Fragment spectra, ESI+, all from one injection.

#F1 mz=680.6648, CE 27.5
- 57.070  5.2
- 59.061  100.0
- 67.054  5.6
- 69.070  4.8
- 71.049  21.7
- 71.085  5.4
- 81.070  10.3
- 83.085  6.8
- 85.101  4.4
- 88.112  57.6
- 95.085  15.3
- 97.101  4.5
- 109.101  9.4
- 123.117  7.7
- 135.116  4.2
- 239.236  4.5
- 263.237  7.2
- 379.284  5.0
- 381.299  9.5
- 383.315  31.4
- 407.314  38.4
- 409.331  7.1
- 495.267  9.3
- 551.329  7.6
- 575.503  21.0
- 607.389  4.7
By mass alone: 123.117 C9H15+, 109.101 C8H13+, 95.085 C7H11+, 88.112 C5H14N+, 83.085 C6H11+, 81.070 C6H9+, 71.085 C5H11+, 71.049 C4H7O+, 67.054 C5H7+, 59.061 C2H7N2+, 57.070 C4H9+. No formula scored well. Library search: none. The spectrum may be mixed. Retention 22.3 min.

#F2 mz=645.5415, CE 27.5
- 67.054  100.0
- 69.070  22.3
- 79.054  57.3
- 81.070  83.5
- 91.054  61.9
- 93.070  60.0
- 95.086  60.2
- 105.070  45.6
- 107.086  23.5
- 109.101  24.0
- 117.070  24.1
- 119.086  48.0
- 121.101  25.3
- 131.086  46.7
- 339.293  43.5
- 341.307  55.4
Ion formula probably C39H74NaO5+. The spectrum may be mixed. Retention 22.3 min.
Peaks: 67.054 C5H7+ | 69.070 C5H9+ | 79.054 C6H7+ | 81.070 C6H9+ | 91.054 C7H7+ | 93.070 C7H9+ | 95.086 C7H11+ | 105.070 C8H9+ | 107.086 C8H11+ | 109.101 C8H13+ | 117.070 C9H9+ | 119.086 C9H11+ | 121.101 C9H13+ | 131.086 C10H11+

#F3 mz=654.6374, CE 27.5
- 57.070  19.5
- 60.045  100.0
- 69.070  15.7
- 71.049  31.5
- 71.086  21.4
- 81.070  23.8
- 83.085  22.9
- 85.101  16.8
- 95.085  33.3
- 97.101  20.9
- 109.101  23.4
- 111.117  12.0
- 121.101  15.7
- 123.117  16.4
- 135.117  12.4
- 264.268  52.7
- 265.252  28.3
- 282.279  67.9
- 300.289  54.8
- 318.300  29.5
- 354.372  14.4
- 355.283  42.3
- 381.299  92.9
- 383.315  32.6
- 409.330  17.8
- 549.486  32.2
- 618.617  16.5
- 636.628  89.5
Probably Cer 41:0;O3, C41H83NO4, as [M+H]+. (p = 0.74) The spectrum may be mixed. Retention 22.3 min.
Peaks: 57.070 C4H9+ | 60.045 C2H6NO+ | 69.070 C5H9+ | 71.049 C4H7O+ | 71.086 C5H11+ | 81.070 C6H9+ | 83.085 C6H11+ | 85.101 C6H13+ | 95.085 C7H11+ | 97.101 C7H13+ | 109.101 C8H13+ | 111.117 C8H15+ | 121.101 C9H13+ | 123.117 C9H15+ | 135.117 C10H15+ | 264.268 C18H34N+ | 265.252 C18H33O+ | 282.279 C18H36NO+ | 300.289 C18H38NO2+ | 318.300 C18H40NO3+ | 354.372 C23H48NO+ | 355.283 C21H39O4+ | 618.617 C41H80NO2+ loss of 2 H2O | 636.628 C41H82NO3+ loss of H2O

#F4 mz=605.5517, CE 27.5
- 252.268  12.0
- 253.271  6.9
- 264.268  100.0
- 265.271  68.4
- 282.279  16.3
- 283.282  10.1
Ion formula probably C39H73O4+. A better scan would help confirm this. Some main peaks are unassigned, so the spectrum may be mixed. The spectrum may be mixed. Retention 22.3 min.

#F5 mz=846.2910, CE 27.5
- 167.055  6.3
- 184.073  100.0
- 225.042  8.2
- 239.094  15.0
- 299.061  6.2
Reads as siloxane background ion. A better scan would help confirm this. (p = 0.93) The spectrum may be mixed. Retention 22.3 min.

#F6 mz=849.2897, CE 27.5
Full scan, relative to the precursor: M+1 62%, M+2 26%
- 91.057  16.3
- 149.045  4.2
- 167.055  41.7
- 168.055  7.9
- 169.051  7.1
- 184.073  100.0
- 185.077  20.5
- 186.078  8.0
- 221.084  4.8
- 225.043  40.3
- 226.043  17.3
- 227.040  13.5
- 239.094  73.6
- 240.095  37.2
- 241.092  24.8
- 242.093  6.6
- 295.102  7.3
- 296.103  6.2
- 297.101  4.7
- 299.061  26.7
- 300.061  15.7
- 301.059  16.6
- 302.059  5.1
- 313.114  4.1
Reads as siloxane background ion. (p = 0.95). Retention 22.3 min.

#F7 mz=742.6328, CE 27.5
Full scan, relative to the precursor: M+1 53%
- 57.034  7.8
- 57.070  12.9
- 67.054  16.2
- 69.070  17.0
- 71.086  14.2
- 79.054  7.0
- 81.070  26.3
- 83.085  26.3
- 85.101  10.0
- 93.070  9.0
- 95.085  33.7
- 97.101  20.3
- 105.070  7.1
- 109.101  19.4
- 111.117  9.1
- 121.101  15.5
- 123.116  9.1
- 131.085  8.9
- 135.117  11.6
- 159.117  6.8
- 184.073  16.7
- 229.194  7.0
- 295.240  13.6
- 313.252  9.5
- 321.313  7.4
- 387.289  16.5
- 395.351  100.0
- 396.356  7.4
C47H84NO5+; most likely C47H80O5 as [M+NH4]+. No structure assigned. (p = 0.96). Retention 22.3 min.
Peaks: 57.034 C3H5O+ | 57.070 C4H9+ | 67.054 C5H7+ | 69.070 C5H9+ | 71.086 C5H11+ | 79.054 C6H7+ | 81.070 C6H9+ | 83.085 C6H11+ | 85.101 C6H13+ | 93.070 C7H9+ | 95.085 C7H11+ | 97.101 C7H13+ | 105.070 C8H9+ | 109.101 C8H13+ | 111.117 C8H15+ | 121.101 C9H13+ | 123.116 C9H15+ | 131.085 C10H11+ | 135.117 C10H15+ | 159.117 C12H15+ | 229.194 C17H25+ | 313.252 C22H33O+ | 387.289 C25H39O3+ | 395.351 C25H47O3+

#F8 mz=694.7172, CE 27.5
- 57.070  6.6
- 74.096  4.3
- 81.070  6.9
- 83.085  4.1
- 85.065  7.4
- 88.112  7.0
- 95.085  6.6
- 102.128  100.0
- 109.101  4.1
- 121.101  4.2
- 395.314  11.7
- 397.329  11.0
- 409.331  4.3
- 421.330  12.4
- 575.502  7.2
By mass alone: 102.128 C6H16N+, 95.085 C7H11+, 88.112 C5H14N+, 85.065 C5H9O+, 81.070 C6H9+, 57.070 C4H9+. Candidate ion formulas, none certain: C44H92N3O2+ (73% of fragment height). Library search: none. The spectrum may be mixed. Retention 22.3 min.

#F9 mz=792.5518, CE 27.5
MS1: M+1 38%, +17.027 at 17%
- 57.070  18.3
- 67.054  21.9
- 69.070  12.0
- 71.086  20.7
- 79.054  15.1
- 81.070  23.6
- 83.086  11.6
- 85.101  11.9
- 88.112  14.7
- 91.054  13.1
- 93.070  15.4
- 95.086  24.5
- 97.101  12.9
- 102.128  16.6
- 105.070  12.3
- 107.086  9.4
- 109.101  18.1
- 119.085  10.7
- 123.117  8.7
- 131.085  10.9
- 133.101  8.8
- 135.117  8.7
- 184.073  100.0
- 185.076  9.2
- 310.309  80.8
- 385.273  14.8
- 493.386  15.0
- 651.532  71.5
Ion formula probably C45H79NO8P+. (p = 0.85). Retention 22.3 min.
Peaks: 57.070 C4H9+ | 67.054 C5H7+ | 69.070 C5H9+ | 71.086 C5H11+ | 79.054 C6H7+ | 81.070 C6H9+ | 83.086 C6H11+ | 85.101 C6H13+ | 88.112 C5H14N+ | 91.054 C7H7+ | 93.070 C7H9+ | 95.086 C7H11+ | 97.101 C7H13+ | 102.128 C6H16N+ | 105.070 C8H9+ | 107.086 C8H11+ | 109.101 C8H13+ | 119.085 C9H11+ | 123.117 C9H15+ | 131.085 C10H11+ | 133.101 C10H13+ | 135.117 C10H15+ | 310.309 C20H40NO+ | 385.273 C25H37O3+ | 493.386 C30H53O5+

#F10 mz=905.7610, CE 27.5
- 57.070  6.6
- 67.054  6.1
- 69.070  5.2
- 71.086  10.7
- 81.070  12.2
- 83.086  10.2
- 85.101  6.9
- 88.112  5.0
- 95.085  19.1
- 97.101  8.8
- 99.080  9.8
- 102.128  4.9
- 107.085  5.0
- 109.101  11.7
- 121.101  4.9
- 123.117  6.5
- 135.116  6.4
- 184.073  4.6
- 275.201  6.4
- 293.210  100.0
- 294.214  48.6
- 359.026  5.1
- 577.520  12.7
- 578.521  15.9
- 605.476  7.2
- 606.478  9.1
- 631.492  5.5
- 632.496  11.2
Ion formula probably C55H102NO8+. Retention 22.4 min.

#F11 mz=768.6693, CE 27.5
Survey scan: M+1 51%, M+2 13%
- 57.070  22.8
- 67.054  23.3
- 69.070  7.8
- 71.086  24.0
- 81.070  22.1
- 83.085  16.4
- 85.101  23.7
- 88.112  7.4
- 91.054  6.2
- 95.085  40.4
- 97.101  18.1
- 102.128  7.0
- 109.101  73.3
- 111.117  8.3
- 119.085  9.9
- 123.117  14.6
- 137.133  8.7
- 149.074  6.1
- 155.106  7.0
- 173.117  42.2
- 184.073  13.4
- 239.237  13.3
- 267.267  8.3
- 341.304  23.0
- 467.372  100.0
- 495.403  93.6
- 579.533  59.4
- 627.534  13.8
Ion formula probably C46H90NO7+. Retention 22.4 min.
Peaks: 57.070 C4H9+ | 67.054 C5H7+ | 69.070 C5H9+ | 71.086 C5H11+ | 81.070 C6H9+ | 83.085 C6H11+ | 85.101 C6H13+ | 91.054 C7H7+ | 95.085 C7H11+ | 97.101 C7H13+ | 109.101 C8H13+ | 111.117 C8H15+ | 119.085 C9H11+ | 123.117 C9H15+ | 137.133 C10H17+ | 155.106 C9H15O2+ | 173.117 C9H17O3+ | 239.237 C16H31O+ | 267.267 C18H35O+ | 341.304 C21H41O3+ | 467.372 C28H51O5+ | 495.403 C30H55O5+ | 579.533 C37H71O4+ loss of C9H19NO3

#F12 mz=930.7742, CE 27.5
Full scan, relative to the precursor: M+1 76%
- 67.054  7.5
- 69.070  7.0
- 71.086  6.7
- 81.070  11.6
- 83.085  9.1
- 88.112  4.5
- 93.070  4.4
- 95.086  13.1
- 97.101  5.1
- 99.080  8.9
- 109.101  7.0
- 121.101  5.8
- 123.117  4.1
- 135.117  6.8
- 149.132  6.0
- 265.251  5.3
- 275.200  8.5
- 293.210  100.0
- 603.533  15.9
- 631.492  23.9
Ion formula probably C57H104NO8+. Retention 22.4 min.
Peaks: 67.054 C5H7+ | 69.070 C5H9+ | 71.086 C5H11+ | 81.070 C6H9+ | 83.085 C6H11+ | 93.070 C7H9+ | 95.086 C7H11+ | 97.101 C7H13+ | 99.080 C6H11O+ | 109.101 C8H13+ | 121.101 C9H13+ | 123.117 C9H15+ | 135.117 C10H15+ | 149.132 C11H17+ | 265.251 C18H33O+ | 275.200 C18H27O2+ | 293.210 C18H29O3+ | 603.533 C39H71O4+ | 631.492 C39H67O6+

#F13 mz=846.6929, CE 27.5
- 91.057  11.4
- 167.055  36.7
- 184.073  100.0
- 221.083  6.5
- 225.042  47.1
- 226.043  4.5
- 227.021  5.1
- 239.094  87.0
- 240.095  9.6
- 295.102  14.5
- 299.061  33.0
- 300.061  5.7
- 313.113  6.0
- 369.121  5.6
Probably PC 40:0, C48H96NO8P, as [M+H]+. The spectrum may be mixed. Retention 22.4 min.

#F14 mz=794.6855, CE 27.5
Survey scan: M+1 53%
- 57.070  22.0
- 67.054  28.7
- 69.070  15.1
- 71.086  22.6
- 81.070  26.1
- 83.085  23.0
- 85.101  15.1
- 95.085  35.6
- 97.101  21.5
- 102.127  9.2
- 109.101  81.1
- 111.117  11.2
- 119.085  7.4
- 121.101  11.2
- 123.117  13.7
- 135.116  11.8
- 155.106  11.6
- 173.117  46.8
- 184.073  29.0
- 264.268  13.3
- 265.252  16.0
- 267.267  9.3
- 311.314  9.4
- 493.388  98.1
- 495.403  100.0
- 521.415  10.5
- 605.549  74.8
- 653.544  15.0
Ion formula probably C48H92NO7+. Retention 22.4 min.
Peaks: 57.070 C4H9+ | 67.054 C5H7+ | 69.070 C5H9+ | 71.086 C5H11+ | 81.070 C6H9+ | 83.085 C6H11+ | 85.101 C6H13+ | 95.085 C7H11+ | 97.101 C7H13+ | 109.101 C8H13+ | 111.117 C8H15+ | 119.085 C9H11+ | 121.101 C9H13+ | 123.117 C9H15+ | 135.116 C10H15+ | 155.106 C9H15O2+ | 173.117 C9H17O3+ | 264.268 C18H34N+ | 265.252 C18H33O+ | 267.267 C18H35O+ | 493.388 C30H53O5+ | 495.403 C30H55O5+ | 605.549 C39H73O4+ loss of C9H19NO3

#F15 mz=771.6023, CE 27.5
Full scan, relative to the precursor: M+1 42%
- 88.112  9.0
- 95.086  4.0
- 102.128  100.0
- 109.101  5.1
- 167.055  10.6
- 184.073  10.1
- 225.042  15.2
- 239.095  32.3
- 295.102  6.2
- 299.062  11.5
By mass alone: 109.101 C8H13+, 102.128 C6H16N+, 88.112 C5H14N+. No formula scored well. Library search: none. Retention 22.4 min.

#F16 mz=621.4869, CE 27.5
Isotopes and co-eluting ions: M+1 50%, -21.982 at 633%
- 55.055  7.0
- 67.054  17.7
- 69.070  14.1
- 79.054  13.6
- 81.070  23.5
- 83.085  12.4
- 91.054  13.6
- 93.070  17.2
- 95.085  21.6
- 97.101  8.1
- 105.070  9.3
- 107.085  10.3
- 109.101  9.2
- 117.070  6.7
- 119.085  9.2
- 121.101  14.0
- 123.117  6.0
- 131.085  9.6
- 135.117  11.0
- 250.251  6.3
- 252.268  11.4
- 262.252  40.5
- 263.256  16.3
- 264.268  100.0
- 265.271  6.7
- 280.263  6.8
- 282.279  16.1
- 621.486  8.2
By mass alone: 135.117 C10H15+, 131.085 C10H11+, 123.117 C9H15+, 121.101 C9H13+, 119.085 C9H11+, 117.070 C9H9+, 109.101 C8H13+, 107.085 C8H11+, 105.070 C8H9+, 97.101 C7H13+, 95.085 C7H11+, 93.070 C7H9+, 91.054 C7H7+, 83.085 C6H11+, 81.070 C6H9+, 79.054 C6H7+, 69.070 C5H9+, 67.054 C5H7+, 55.055 C4H7+. No formula scored well. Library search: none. Retention 22.4 min.

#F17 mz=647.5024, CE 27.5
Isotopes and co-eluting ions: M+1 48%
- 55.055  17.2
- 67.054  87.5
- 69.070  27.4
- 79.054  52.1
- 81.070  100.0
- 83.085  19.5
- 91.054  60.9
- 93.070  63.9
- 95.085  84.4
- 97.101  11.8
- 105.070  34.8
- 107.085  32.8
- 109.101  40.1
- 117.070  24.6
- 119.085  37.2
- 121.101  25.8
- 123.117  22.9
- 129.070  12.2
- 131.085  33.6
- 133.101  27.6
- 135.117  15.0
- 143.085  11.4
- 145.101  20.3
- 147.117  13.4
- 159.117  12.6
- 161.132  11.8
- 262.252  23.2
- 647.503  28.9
C43H67O4+; most likely C43H68O5 as [M+H-H2O]+. No structure assigned. (p = 0.88). Retention 22.4 min.
Peaks: 55.055 C4H7+ | 67.054 C5H7+ | 69.070 C5H9+ | 79.054 C6H7+ | 81.070 C6H9+ | 83.085 C6H11+ | 91.054 C7H7+ | 93.070 C7H9+ | 95.085 C7H11+ | 97.101 C7H13+ | 105.070 C8H9+ | 107.085 C8H11+ | 109.101 C8H13+ | 117.070 C9H9+ | 119.085 C9H11+ | 121.101 C9H13+ | 123.117 C9H15+ | 129.070 C10H9+ | 131.085 C10H11+ | 133.101 C10H13+ | 135.117 C10H15+ | 143.085 C11H11+ | 145.101 C11H13+ | 147.117 C11H15+ | 159.117 C12H15+ | 161.132 C12H17+ | 647.503 C43H67O4+ (precursor)

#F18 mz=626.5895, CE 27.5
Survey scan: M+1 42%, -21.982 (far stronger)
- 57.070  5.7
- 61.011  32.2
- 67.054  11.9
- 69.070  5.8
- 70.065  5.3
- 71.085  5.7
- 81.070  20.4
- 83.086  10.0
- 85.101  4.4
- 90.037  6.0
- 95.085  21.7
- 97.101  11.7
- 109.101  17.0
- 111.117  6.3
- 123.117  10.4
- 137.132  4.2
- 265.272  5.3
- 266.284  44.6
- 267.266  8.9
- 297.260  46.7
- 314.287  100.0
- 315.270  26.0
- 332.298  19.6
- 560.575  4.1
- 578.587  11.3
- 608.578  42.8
Ion formula probably C39H80NO2S+. (p = 0.59). Retention 22.4 min.
Peaks: 57.070 C4H9+ | 61.011 C2H5S+ | 67.054 C5H7+ | 69.070 C5H9+ | 70.065 C4H8N+ | 71.085 C5H11+ | 81.070 C6H9+ | 83.086 C6H11+ | 85.101 C6H13+ | 90.037 C3H8NS+ | 95.085 C7H11+ | 97.101 C7H13+ | 109.101 C8H13+ | 111.117 C8H15+ | 123.117 C9H15+ | 137.132 C10H17+ | 266.284 C18H36N+ | 297.260 C19H37S+ | 314.287 C19H40NS+ | 315.270 C19H39OS+ | 332.298 C19H42NOS+ | 560.575 C38H74NO+ loss of CH6OS | 578.587 C38H76NO2+ loss of CH4S | 608.578 C39H78NOS+ loss of H2O
Chance of each structure for C39H79NO2S [M+H]+: CCCCCCCCCCCCCCCCCCCC(=O)NC(CSC)C(O)CCCCCCCCCCCCCCC (in silico) (12%) | something else (88%)

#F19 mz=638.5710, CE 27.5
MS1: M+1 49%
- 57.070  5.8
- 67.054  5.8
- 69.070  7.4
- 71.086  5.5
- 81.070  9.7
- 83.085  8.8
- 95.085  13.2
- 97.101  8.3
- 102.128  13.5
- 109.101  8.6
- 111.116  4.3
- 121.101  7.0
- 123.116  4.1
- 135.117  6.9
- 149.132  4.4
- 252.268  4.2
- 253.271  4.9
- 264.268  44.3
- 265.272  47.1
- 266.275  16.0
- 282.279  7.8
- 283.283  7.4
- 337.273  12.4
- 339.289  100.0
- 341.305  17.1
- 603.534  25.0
Ion formula probably C39H76NO5+. (p = 0.90). Retention 22.4 min.
Peaks: 57.070 C4H9+ | 67.054 C5H7+ | 69.070 C5H9+ | 71.086 C5H11+ | 81.070 C6H9+ | 83.085 C6H11+ | 95.085 C7H11+ | 97.101 C7H13+ | 109.101 C8H13+ | 111.116 C8H15+ | 121.101 C9H13+ | 123.116 C9H15+ | 135.117 C10H15+ | 149.132 C11H17+ | 252.268 C17H34N+ | 264.268 C18H34N+ | 282.279 C18H36NO+ | 337.273 C21H37O3+ | 339.289 C21H39O3+ | 341.305 C21H41O3+ | 603.534 C39H71O4+ loss of H2O + NH3

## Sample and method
Mass spectrometer: Thermo Q Exactive Orbitrap
Method: positive mode
Run type: pooled QC
Sample metadata: genotype: WT; material: Heart; chromatography: Reversed phase; Imtakt Cadenza CD-C18 (150 x 2.1mm, 3um); treatment: Control Diet
Title: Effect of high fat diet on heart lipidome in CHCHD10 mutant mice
